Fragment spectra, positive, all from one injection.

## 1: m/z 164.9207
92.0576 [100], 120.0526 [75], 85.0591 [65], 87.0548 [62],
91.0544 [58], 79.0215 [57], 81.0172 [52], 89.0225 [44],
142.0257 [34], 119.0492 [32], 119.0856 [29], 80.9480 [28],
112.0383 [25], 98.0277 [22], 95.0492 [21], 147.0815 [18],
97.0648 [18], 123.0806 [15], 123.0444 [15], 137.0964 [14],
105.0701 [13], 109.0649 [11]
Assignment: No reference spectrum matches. Formula: undetermined. Retention time: 0.7 min.

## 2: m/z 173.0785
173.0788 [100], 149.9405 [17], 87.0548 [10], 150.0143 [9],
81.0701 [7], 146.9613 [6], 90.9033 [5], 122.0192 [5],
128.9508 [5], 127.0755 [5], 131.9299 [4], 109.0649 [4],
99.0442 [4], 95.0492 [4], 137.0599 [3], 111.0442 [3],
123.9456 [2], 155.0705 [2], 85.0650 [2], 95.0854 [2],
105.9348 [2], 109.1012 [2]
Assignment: Ion formula probably C6H14NaO4+. This scan alone may not settle the call. Retention time: 0.8 min.

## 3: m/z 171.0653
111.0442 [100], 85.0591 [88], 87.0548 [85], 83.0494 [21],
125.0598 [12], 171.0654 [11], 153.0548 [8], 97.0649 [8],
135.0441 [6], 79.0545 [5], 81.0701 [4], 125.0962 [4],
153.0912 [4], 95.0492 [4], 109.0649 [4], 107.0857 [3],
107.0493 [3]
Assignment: The ion is C8H11O4+. Another ion of the same compound would help confirm this. Some main peaks are unassigned, so the spectrum may be mixed. Retention time: 0.8 min.

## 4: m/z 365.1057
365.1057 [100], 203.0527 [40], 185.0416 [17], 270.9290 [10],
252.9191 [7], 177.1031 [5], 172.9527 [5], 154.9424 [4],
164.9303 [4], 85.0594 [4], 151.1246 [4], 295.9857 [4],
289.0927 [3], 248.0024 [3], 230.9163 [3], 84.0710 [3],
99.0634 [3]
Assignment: C12H22NaO11+; most likely C12H22O11 as [M+Na]+. No structure assigned. Confidence 0.88. Retention time: 0.9 min.
Peaks:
- 185.0416 C6H10NaO5+
- 203.0527 C6H12NaO6+
- 289.0927 C12H17O8+ (H5NaO3 lost)
- 365.1057 C12H22NaO11+ (precursor)

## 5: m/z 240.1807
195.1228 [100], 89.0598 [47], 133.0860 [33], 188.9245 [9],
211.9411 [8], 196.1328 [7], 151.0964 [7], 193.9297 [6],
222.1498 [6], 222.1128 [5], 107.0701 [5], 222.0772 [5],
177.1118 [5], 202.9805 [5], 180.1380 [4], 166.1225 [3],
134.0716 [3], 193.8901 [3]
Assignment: [M+NH4]+ of C10H22O5; best candidate, uncertain: 3,6,9,12-Tetraoxatetradecan-1-ol, CCOCCOCCOCCOCCO. Likely class: Organooxygen compounds. Confidence 0.70. Retention time: 0.9 min.
Ranked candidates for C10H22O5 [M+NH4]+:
- 3,6,9,12-Tetraoxatetradecan-1-ol, CCOCCOCCOCCOCCO: 70%
- other: 30%
Peaks:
- 89.0598 C4H9O2+
- 107.0701 C4H11O3+
- 151.0964 C6H15O4+ (C4H11NO lost)
- 177.1118 C8H17O4+ (C2H9NO lost)
- 195.1228 C8H19O5+ (C2H7N lost)

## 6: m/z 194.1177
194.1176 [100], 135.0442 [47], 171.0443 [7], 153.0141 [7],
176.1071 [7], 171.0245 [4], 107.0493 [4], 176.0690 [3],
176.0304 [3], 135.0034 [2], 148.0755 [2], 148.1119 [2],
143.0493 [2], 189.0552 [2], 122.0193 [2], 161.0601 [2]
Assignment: C11H16NO2+; most likely C11H15NO2 as [M+H]+. No structure assigned. This scan alone may not settle the call. Confidence 0.77. Retention time: 0.9 min.
Peaks:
- 107.0493 C7H7O+ (C4H9NO lost)
- 135.0442 C8H7O2+ (C3H9N lost)
- 148.0755 C9H10NO+ (C2H6O lost)
- 148.1119 C10H14N+ (CH2O2 lost)
- 176.1071 C11H14NO+ (H2O lost)
- 194.1176 C11H16NO2+ (precursor)

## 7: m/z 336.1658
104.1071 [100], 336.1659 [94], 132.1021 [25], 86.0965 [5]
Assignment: C14H26NO8+; most likely C14H25NO8 as [M+H]+. No structure assigned. This scan alone may not settle the call. Confidence 0.73. Retention time: 0.9 min.
Ranked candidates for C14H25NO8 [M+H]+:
- CC1(C(=O)O)OC2C(OCCCCCN)OC(CO)C(O)C2O1: 27%
- other: 73%
Peaks:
- 86.0965 C5H12N+
- 104.1071 C5H14NO+
- 132.1021 C6H14NO2+
- 336.1659 C14H26NO8+ (precursor)

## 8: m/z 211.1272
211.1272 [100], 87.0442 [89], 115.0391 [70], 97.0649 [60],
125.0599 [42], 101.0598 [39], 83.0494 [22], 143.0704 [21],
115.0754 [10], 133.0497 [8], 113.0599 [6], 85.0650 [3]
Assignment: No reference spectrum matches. Formula: undetermined. Retention time: 0.9 min.

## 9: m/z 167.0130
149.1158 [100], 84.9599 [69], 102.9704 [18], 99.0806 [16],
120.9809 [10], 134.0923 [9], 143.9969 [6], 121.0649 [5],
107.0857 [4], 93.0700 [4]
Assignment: Likely calcium adduct ion: CaC5H7N2O2+. This scan alone may not settle the call. Confidence 0.82. Retention time: 0.9 min.

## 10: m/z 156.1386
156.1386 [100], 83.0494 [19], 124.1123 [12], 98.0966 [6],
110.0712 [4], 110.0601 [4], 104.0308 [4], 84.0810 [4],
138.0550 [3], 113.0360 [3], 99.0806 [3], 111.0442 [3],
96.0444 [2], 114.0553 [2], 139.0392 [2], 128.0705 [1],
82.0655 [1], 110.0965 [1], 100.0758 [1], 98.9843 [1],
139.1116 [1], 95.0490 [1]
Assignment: C9H18NO+; most likely C9H17NO as [M+H]+. No structure assigned. Confidence 0.78. Retention time: 0.9 min.
Peaks:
- 82.0655 C5H8N+ (C4H10O lost)
- 83.0494 C5H7O+ (C4H11N lost)
- 84.0810 C5H10N+ (C4H8O lost)
- 98.0966 C6H12N+ (C3H6O lost)
- 99.0806 C6H11O+ (C3H7N lost)
- 100.0758 C5H10NO+ (C4H8 lost)
- 110.0965 C7H12N+ (C2H6O lost)
- 124.1123 C8H14N+ (CH4O lost)
- 139.1116 C9H15O+ (NH3 lost)
- 156.1386 C9H18NO+ (precursor)

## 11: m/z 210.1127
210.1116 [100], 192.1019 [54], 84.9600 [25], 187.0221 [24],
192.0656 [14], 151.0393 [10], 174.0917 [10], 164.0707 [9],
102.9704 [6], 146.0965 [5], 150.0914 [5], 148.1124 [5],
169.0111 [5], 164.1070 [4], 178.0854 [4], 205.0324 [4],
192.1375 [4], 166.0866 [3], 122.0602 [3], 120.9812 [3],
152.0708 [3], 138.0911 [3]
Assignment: Ion formula probably C11H16NO3+. Confidence 0.59. Retention time: 1.0 min.
Peaks:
- 122.0602 C7H8NO+ (C4H8O2 lost)
- 138.0911 C8H12NO+ (C3H4O2 lost)
- 146.0965 C10H12N+ (CH2O2 + H2O lost)
- 148.1124 C10H14N+ (CH2O3 lost)
- 150.0914 C9H12NO+ (C2H4O2 lost)
- 151.0393 C8H7O3+ (C3H9N lost)
- 152.0708 C8H10NO2+ (C3H6O lost)
- 164.0707 C9H10NO2+ (C2H6O lost)
- 164.1070 C10H14NO+ (CH2O2 lost)
- 166.0866 C9H12NO2+ (C2H4O lost)
- 174.0917 C11H12NO+ (2 H2O lost)
- 178.0854 C10H12NO2+ (CH4O lost)
- 192.1019 C11H14NO2+ (H2O lost)
- 210.1116 C11H16NO3+ (precursor)

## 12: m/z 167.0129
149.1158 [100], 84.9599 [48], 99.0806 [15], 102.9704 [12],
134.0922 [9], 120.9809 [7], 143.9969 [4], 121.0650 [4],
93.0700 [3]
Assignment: Reads as inorganic or metal-containing ion. This scan alone may not settle the call. Confidence 0.78. Retention time: 1.0 min.

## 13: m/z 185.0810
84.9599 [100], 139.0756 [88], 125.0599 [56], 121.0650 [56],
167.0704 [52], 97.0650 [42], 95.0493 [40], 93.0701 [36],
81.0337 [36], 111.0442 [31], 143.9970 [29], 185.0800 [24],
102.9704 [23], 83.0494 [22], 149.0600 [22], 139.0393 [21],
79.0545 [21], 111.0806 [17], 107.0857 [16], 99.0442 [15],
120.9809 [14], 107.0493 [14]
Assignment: C9H13O4+; most likely C9H12O4 as [M+H]+. No structure assigned. Confidence 0.79. Retention time: 1.1 min.
Peaks:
- 79.0545 C6H7+
- 81.0337 C5H5O+
- 83.0494 C5H7O+
- 93.0701 C7H9+ (C2H4O4 lost)
- 95.0493 C6H7O+ (C3H6O3 lost)
- 97.0650 C6H9O+ (C3H4O3 lost)
- 99.0442 C5H7O2+ (C4H6O2 lost)
- 107.0493 C7H7O+ (C2H6O3 lost)
- 107.0857 C8H11+ (CH2O4 lost)
- 111.0442 C6H7O2+ (C3H6O2 lost)
- 111.0806 C7H11O+ (C2H2O3 lost)
- 121.0650 C8H9O+ (CH2O2 + H2O lost)
- 125.0599 C7H9O2+ (C2H4O2 lost)
- 139.0393 C7H7O3+ (C2H6O lost)
- 139.0756 C8H11O2+ (CH2O2 lost)
- 149.0600 C9H9O2+ (2 H2O lost)
- 167.0704 C9H11O3+ (H2O lost)
- 185.0800 C9H13O4+ (precursor)

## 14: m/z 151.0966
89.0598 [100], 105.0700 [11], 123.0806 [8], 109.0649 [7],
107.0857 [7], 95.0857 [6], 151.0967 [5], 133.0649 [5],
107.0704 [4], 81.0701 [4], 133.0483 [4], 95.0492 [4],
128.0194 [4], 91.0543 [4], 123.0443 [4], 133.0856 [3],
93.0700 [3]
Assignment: [M+H]+ of C6H14O4, probably Triethylene glycol, OCCOCCOCCO. Likely class: Organooxygen compounds. Confidence 0.78. Retention time: 1.1 min.
Ranked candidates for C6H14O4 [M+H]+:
- Triethylene glycol, OCCOCCOCCO: 78%
- other: 22%
Peaks:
- 89.0598 C4H9O2+ (*CCOCCO)
- 107.0704 C4H11O3+ (C2H4O lost)
- 151.0967 C6H15O4+ (precursor)

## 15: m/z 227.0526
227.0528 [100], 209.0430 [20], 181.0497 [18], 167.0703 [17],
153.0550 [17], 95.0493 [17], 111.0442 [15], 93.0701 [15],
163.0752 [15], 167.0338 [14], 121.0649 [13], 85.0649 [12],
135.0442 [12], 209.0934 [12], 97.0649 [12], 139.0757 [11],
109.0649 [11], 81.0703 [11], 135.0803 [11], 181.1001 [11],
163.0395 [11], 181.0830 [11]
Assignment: Ion formula probably C8H12NaO6+. Confidence 0.58. Retention time: 1.1 min.
Peaks:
- 81.0703 C6H9+
- 85.0649 C5H9O+
- 95.0493 C6H7O+
- 97.0649 C6H9O+
- 109.0649 C7H9O+
- 111.0442 C6H7O2+
- 135.0442 C8H7O2+ (H5NaO4 lost)
- 153.0550 C8H9O3+ (H3NaO3 lost)
- 167.0338 C8H7O4+ (H5NaO2 lost)
- 209.0430 C8H10NaO5+ (H2O lost)
- 227.0528 C8H12NaO6+ (precursor)

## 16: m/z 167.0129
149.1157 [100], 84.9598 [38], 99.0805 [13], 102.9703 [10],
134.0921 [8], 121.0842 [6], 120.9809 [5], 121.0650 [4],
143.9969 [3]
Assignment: Reads as inorganic or metal-containing ion. This scan alone may not settle the call. Confidence 0.78. Retention time: 1.1 min.

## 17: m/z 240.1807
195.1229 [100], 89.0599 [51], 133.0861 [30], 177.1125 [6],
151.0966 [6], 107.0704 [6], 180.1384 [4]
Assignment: [M+NH4]+ of C10H22O5, probably 3,6,9,12-Tetraoxatetradecan-1-ol, CCOCCOCCOCCOCCO. Likely class: Organooxygen compounds. Confidence 0.73. Retention time: 1.2 min.
Ranked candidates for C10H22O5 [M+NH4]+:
- 3,6,9,12-Tetraoxatetradecan-1-ol, CCOCCOCCOCCOCCO: 73%
- other: 27%
Peaks:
- 89.0599 C4H9O2+
- 107.0704 C4H11O3+ (*OCCOCCO)
- 151.0966 C6H15O4+ (*OCCOCCOCCO)
- 177.1125 C8H17O4+ (C2H9NO lost)
- 195.1229 C8H19O5+ (C2H7N lost)

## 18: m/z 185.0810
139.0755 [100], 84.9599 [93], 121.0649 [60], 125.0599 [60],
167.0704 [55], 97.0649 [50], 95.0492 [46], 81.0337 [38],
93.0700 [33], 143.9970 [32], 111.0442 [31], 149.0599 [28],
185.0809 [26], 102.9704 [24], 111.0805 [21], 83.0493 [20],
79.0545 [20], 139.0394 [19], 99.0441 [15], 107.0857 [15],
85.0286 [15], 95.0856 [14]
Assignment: C9H13O4+; most likely C9H12O4 as [M+H]+. No structure assigned. Confidence 0.79. Retention time: 1.2 min.
Peaks:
- 79.0545 C6H7+
- 81.0337 C5H5O+
- 83.0493 C5H7O+
- 85.0286 C4H5O2+
- 93.0700 C7H9+ (C2H4O4 lost)
- 95.0492 C6H7O+ (C3H6O3 lost)
- 95.0856 C7H11+ (C2H2O4 lost)
- 97.0649 C6H9O+ (C3H4O3 lost)
- 99.0441 C5H7O2+ (C4H6O2 lost)
- 107.0857 C8H11+ (CH2O4 lost)
- 111.0442 C6H7O2+ (C3H6O2 lost)
- 111.0805 C7H11O+ (C2H2O3 lost)
- 121.0649 C8H9O+ (CH2O2 + H2O lost)
- 125.0599 C7H9O2+ (C2H4O2 lost)
- 139.0394 C7H7O3+ (C2H6O lost)
- 139.0755 C8H11O2+ (CH2O2 lost)
- 149.0599 C9H9O2+ (2 H2O lost)
- 167.0704 C9H11O3+ (H2O lost)
- 185.0809 C9H13O4+ (precursor)

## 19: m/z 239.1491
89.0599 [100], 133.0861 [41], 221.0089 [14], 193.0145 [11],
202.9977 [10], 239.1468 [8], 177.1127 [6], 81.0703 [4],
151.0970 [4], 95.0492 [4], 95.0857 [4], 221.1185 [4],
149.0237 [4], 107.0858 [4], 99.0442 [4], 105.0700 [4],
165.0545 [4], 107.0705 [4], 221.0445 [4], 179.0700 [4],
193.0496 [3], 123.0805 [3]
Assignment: Tentatively pentaethylene glycol, OCCOCCOCCOCCOCCO or a related isomer (C10H22O6, [M+H]+). Confidence 0.58. Retention time: 1.2 min.
Ranked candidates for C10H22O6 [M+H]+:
- pentaethylene glycol, OCCOCCOCCOCCOCCO: 43%
- other: 57%
Peaks:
- 81.0703 C6H9+
- 89.0599 C4H9O2+
- 95.0492 C6H7O+
- 95.0857 C7H11+
- 151.0970 C6H15O4+ (C4H8O2 lost)
- 177.1127 C8H17O4+ (C2H6O2 lost)
- 239.1468 C10H23O6+ (precursor)

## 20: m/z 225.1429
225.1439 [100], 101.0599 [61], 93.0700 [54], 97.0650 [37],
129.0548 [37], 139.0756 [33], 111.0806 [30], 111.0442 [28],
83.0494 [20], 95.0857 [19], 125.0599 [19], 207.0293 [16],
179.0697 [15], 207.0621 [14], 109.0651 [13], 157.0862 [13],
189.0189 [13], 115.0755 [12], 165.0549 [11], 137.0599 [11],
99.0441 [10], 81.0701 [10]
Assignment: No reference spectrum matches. Formula: undetermined. Low-mass fragments fit 95.0857 C7H11+, 93.0700 C7H9+, 81.0701 C6H9+. Retention time: 1.2 min.

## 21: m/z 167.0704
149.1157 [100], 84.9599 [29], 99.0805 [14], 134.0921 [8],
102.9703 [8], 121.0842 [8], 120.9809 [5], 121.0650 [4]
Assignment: C9H11O3+; most likely C9H10O3 as [M+H]+. No structure assigned. Some main peaks are unassigned, so the spectrum may be mixed. Retention time: 1.2 min.

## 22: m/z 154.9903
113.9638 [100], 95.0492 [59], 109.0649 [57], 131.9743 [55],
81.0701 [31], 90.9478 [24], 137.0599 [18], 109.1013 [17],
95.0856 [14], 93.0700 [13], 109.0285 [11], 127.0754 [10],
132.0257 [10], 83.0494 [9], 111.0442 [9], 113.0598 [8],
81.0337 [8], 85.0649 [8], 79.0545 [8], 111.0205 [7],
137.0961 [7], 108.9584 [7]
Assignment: Likely iron adduct ion: FeC4H7N2O+. Confidence 0.86. Retention time: 1.2 min.

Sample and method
Source given for the study: environmental samples
Mass spectrometer: Q Exactive
Sample: material: aerosol filter extract
Title: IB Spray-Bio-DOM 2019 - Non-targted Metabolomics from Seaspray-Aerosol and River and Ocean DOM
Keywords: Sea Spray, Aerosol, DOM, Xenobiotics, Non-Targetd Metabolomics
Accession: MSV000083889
